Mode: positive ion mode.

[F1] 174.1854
95.0604 1
96.0636 1
100.0758 1
100.1122 5 C6H14N+ (C4H10O lost)
114.1278 2 C7H16N+ (C3H8O lost)
118.1227 11 C6H16NO+ (C4H8 lost)
128.0790 1
131.0361 1
131.0732 1
146.0601 1
146.0963 1
156.1018 1
156.1385 1
156.1749 2 C10H22N+ (H2O lost)
159.0678 2
174.1853 100 precursor
-> C10H24NO+; most likely C10H23NO as [M+H]+. No structure assigned. This scan alone may not settle the call. (p = 0.89). It comes off at 194 s.
Possible structures for C10H23NO [M+H]+ (probability): 12% 2-(dibutylamino)ethanol, CCCCN(CCO)CCCC; 5% 6-(butylamino)hexan-1-ol, CCCCNCCCCCCO; 83% none of these

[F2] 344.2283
89.0598 100 C4H9O2+
133.0860 69 C6H13O3+
177.1123 18 C8H17O4+ (C6H17NO4 lost)
239.1492 3
283.1755 3
327.2017 33 C14H31O8+ (NH3 lost)
-> Tentatively heptaethylene glycol, OCCOCCOCCOCCOCCOCCOCCO (C14H30O8, [M+NH4]+). (p = 0.56). It comes off at 196 s.
Possible structures for C14H30O8 [M+NH4]+ (probability): 56% heptaethylene glycol, OCCOCCOCCOCCOCCOCCOCCO; 44% none of these

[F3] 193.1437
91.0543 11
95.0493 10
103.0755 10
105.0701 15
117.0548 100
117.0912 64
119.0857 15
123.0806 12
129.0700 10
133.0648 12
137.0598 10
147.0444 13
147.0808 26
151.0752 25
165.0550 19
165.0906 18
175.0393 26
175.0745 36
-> C9H21O4+; most likely C9H20O4 as [M+H]+. No structure assigned. It comes off at 201 s.

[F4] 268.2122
87.0442 88 C4H7O2+ (C8H23NO3 lost)
89.0599 39 C4H9O2+ (C8H21NO3 lost)
101.0599 7 C5H9O2+ (C7H21NO3 lost)
103.0755 42 C5H11O2+ (C7H19NO3 lost)
117.0911 18 C6H13O2+ (C6H17NO3 lost)
121.0650 29 C8H9O+ (C4H21NO4 lost)
131.0704 28 C6H11O3+ (C6H19NO2 lost)
133.0860 21 C6H13O3+ (C6H17NO2 lost)
134.0715 8
146.0604 9
147.1018 52 C7H15O3+ (C5H15NO2 lost)
148.0870 33
175.0970 8
219.1228 14
223.1545 100 C10H23O5+ (C2H7N lost)
250.1424 8
250.1805 13
268.2134 8 precursor
-> C12H30NO5+; most likely C12H26O5 as [M+NH4]+. No structure assigned. (p = 0.86). It comes off at 207 s.
Possible structures for C12H26O5 [M+NH4]+ (probability): 10% 3,6,9,12,15-Pentaoxaheptadecane, CCOCCOCCOCCOCCOCC; 90% none of these

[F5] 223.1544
89.0598 100 C4H9O2+ (C6H14O3 lost)
103.0754 7 C5H11O2+ (C5H12O3 lost)
117.0911 80 C6H13O2+ (C4H10O3 lost)
133.0860 30 C6H13O3+ (C4H10O2 lost)
149.0235 6
205.0497 4
223.1522 12 precursor
-> Tentatively 3,6,9,12-Tetraoxatetradecan-1-ol, CCOCCOCCOCCOCCO (C10H22O5, [M+H]+). (p = 0.56). It comes off at 210 s.
Possible structures for C10H22O5 [M+H]+ (probability): 56% 3,6,9,12-Tetraoxatetradecan-1-ol, CCOCCOCCOCCOCCO; 44% none of these

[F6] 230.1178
96.0457 1
99.0453 1
107.0259 2
107.0492 3 C7H7O+ (C7H9NO lost)
110.0602 6 C6H8NO+ (C8H8O lost)
121.0285 3 C7H5O2+ (C7H11N lost)
121.0649 7 C8H9O+ (C6H7NO lost)
124.1123 2
130.0653 2 C9H8N+ (C5H8O2 lost)
135.0806 2 C9H11O+ (C5H5NO lost)
153.0548 2
167.0705 2
181.0497 5
195.1018 1
212.1065 2 C14H14NO+ (H2O lost)
213.0892 2
215.0943 14 C13H13NO2+•
230.1175 100 precursor
-> Tentative composition C14H16NO2+. (p = 0.85). It comes off at 215 s.

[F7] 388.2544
87.0442 4
89.0598 100 C4H9O2+
133.0860 66 C6H13O3+
177.1123 20 C8H17O4+
283.1754 3
371.2279 25 C16H35O9+ (NH3 lost)
-> Tentatively Octaethylene glycol, OCCOCCOCCOCCOCCOCCOCCOCCO (C16H34O9, [M+NH4]+). (p = 0.60). It comes off at 216 s.
Possible structures for C16H34O9 [M+NH4]+ (probability): 60% Octaethylene glycol, OCCOCCOCCOCCOCCOCCOCCOCCO; 40% none of these

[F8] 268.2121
89.0598 23 C4H9O2+ (C8H21NO3 lost)
96.0808 9
103.0755 42 C5H11O2+ (C7H19NO3 lost)
106.0654 17
107.0492 9 C7H7O+ (C5H23NO4 lost)
121.0649 13 C8H9O+ (C4H21NO4 lost)
133.0861 13 C6H13O3+ (C6H17NO2 lost)
134.0714 16
135.0805 12 C9H11O+ (C3H19NO4 lost)
146.0604 9
147.1018 11 C7H15O3+ (C5H15NO2 lost)
148.0871 11
150.0914 8
223.1547 13 C10H23O5+ (C2H7N lost)
236.0714 33
250.1463 8
250.1809 21
268.2124 100 precursor
-> The ion is C12H30NO5+. This scan alone may not settle the call. (p = 0.94). It comes off at 220 s.

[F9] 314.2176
87.0442 4
89.0599 67 C4H9O2+
96.0446 6
103.0755 100 C5H11O2+ (piece *CCOCCOC)
123.0440 3
133.0860 48 C6H13O3+ (C7H19NO4 lost)
137.0598 5 C8H9O2+ (C5H23NO5 lost)
144.0809 4
147.1017 30 C7H15O3+ (piece *CCOCCOCCOC)
151.0756 4 C9H11O2+ (C4H21NO5 lost)
164.0821 4
177.1125 15
178.0983 4
232.1339 4
250.1430 4
264.1602 3
296.1268 9
297.1912 53 C13H29O7+ (NH3 lost)
-> [M+NH4]+ of C13H28O7, probably hexaethylene glycol monomethyl ether, COCCOCCOCCOCCOCCOCCO. (p = 0.79). It comes off at 222 s.
Possible structures for C13H28O7 [M+NH4]+ (probability): 79% hexaethylene glycol monomethyl ether, COCCOCCOCCOCCOCCOCCO; 21% none of these

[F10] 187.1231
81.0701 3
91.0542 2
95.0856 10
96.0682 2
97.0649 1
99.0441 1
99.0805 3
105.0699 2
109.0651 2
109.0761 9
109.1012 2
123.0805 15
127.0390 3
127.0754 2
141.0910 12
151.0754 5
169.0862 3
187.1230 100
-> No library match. No confident formula. Precursor loses C6H6 to 109.0761. Low-mass fragments fit 109.1012 C8H13+, 109.0761 C6H9N2+, 105.0699 C8H9+, 95.0856 C7H11+, 91.0542 C7H7+, 81.0701 C6H9+. Commonly read as 91.0542 (benzyl or tropylium), though other structures fit. It comes off at 222 s.

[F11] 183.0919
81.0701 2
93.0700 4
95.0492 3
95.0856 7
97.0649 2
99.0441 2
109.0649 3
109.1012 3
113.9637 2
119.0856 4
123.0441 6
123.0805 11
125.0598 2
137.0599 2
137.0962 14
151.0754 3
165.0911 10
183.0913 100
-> The ion is C12H11N2+. Possibly formed in the source. It comes off at 225 s.

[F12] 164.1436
91.0543 4 C7H7+ (C4H11N lost)
95.0491 1
105.0699 1 C8H9+ (C3H9N lost)
119.0856 3 C9H11+ (C2H7N lost)
120.0806 1 C8H10N+ (C3H8 lost)
121.0886 2 C8H11N+•
123.0441 3
134.0963 1 C9H12N+ (C2H6 lost)
135.1043 4 C9H13N+•
136.0758 1
146.0599 1
147.0440 3
149.1199 1 C10H15N+•
164.1434 100 precursor
-> C11H18N+; most likely C11H17N as [M+H]+. No structure assigned. (p = 0.86). It comes off at 225 s.

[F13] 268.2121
87.0442 21 C4H7O2+ (C8H23NO3 lost)
89.0599 34 C4H9O2+ (C8H21NO3 lost)
103.0755 84 C5H11O2+ (C7H19NO3 lost)
106.0653 97
119.0606 27
133.0861 21 C6H13O3+ (C6H17NO2 lost)
134.0712 26
135.0808 25 C9H11O+ (C3H19NO4 lost)
150.0915 33
162.1033 17
165.1125 31 C7H17O4+ (C5H13NO lost)
195.0921 20
195.1227 33 C8H19O5+ (C4H11N lost)
236.0713 21
236.1640 20
250.1462 19
250.1803 42
268.2131 100 precursor
-> Tentative composition C12H30NO5+. This scan alone may not settle the call. (p = 0.82). It comes off at 227 s.

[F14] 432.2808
87.0442 5 C4H7O2+
89.0598 100 C4H9O2+ (piece *CCOCCO)
133.0860 70 C6H13O3+ (piece *CCOCCOCCO)
177.1123 20 C8H17O4+ (piece *CCOCCOCCOCCO)
221.1385 4
415.2541 18 C18H39O10+ (NH3 lost)
-> [M+NH4]+ of C18H38O10, probably Nonaethylene glycol, OCCOCCOCCOCCOCCOCCOCCOCCOCCO. (p = 0.72). It comes off at 228 s.
Possible structures for C18H38O10 [M+NH4]+ (probability): 72% Nonaethylene glycol, OCCOCCOCCOCCOCCOCCOCCOCCOCCO; 28% none of these

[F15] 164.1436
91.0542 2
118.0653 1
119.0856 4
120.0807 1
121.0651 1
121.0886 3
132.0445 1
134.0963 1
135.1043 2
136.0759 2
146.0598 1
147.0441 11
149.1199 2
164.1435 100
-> C11H18N+; most likely C11H17N as [M+H]+. No structure assigned. It comes off at 231 s.

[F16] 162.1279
120.0809 1 C8H10N+ (C3H6 lost)
132.0807 1 C9H10N+ (C2H6 lost)
133.0887 1
134.0600 2
146.0964 1 C10H12N+ (CH4 lost)
147.1043 1 C10H13N+•
162.1276 100 precursor
-> The ion is C11H16N+. (p = 0.98). It comes off at 234 s.
Possible structures for C11H15N [M+H]+ (probability): 10% CCc1cncc2c1CCC2C (in silico); 90% none of these

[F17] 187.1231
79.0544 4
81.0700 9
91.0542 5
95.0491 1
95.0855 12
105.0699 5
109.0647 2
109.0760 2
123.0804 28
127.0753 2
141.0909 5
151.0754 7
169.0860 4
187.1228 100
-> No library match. No confident formula. Low-mass fragments fit 109.0760 C6H9N2+, 105.0699 C8H9+, 95.0855 C7H11+, 91.0542 C7H7+, 81.0700 C6H9+, 79.0544 C6H7+. Commonly read as 91.0542 (benzyl or tropylium), though other structures fit. It comes off at 238 s.

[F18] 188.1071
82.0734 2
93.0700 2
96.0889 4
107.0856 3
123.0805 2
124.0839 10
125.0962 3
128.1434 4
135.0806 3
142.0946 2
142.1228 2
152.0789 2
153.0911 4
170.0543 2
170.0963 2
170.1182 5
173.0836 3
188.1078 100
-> Tentative composition C12H14NO+. The call may need more than this one scan. It comes off at 241 s.

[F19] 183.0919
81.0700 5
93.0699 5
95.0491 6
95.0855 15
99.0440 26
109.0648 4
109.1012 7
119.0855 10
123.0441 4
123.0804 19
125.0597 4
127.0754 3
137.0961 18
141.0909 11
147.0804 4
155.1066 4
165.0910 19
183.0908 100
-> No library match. No confident formula. Low-mass fragments fit 119.0855 C9H11+, 109.1012 C8H13+, 95.0855 C7H11+, 93.0699 C7H9+, 81.0700 C6H9+. It comes off at 241 s.

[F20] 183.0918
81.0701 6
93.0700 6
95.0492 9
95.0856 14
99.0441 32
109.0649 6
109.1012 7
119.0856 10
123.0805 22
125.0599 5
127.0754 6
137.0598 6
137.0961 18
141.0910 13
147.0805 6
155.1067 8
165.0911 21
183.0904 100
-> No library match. No confident formula. Low-mass fragments fit 119.0856 C9H11+, 109.1012 C8H13+, 95.0856 C7H11+, 93.0700 C7H9+, 81.0701 C6H9+. It comes off at 247 s.

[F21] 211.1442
86.0965 45 C5H12N+ (C6H7NO2 lost)
98.0600 15 C5H8NO+ (C6H11NO lost)
99.0440 6 C5H7O2+ (C6H12N2 lost)
109.0648 5 C7H9O+ (C4H10N2O lost)
114.0913 4 C6H12NO+ (C5H7NO lost)
123.0804 4 C8H11O+ (C3H8N2O lost)
137.0598 4 C8H9O2+ (C3H10N2 lost)
138.1277 5 C9H16N+ (C2H3NO2 lost)
151.0753 7 C9H11O2+ (C2H8N2 lost)
153.0910 5 C9H13O2+ (C2H6N2 lost)
165.0910 6 C10H13O2+ (CH6N2 lost)
170.0573 7
179.0699 4
183.1492 11 C10H19N2O+ (CO lost)
193.0858 6
193.1211 4
193.1698 4
211.1442 100 precursor
-> Tentative composition C11H19N2O2+. (p = 0.82). It comes off at 252 s.

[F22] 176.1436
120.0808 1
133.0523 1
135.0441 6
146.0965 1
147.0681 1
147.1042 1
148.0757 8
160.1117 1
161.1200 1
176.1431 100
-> The ion is C12H18N+. It comes off at 260 s.

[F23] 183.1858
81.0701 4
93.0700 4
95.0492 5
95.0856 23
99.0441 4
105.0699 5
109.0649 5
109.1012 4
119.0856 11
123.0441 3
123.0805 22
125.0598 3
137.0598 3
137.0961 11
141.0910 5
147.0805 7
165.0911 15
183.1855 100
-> Tentative composition C11H23N2+. This scan alone may not settle the call. It comes off at 262 s.

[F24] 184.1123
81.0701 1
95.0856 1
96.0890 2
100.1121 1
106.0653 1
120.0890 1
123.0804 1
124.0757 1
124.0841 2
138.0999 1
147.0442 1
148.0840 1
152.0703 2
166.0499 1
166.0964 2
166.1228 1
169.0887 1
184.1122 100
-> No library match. No confident formula. Precursor loses C6H6 to 106.0653. Low-mass fragments fit 106.0653 C7H8N+. It comes off at 262 s.

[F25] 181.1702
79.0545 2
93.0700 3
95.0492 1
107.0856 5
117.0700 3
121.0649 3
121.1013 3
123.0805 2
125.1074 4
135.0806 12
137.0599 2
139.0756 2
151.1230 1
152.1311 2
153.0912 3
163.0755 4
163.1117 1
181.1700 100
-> Tentative composition C11H21N2+. This scan alone may not settle the call. It comes off at 266 s.

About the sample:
Source given for the study: environmental samples
Mass spectrometer: Q Exactive
Material: aerosol filter extract
Project: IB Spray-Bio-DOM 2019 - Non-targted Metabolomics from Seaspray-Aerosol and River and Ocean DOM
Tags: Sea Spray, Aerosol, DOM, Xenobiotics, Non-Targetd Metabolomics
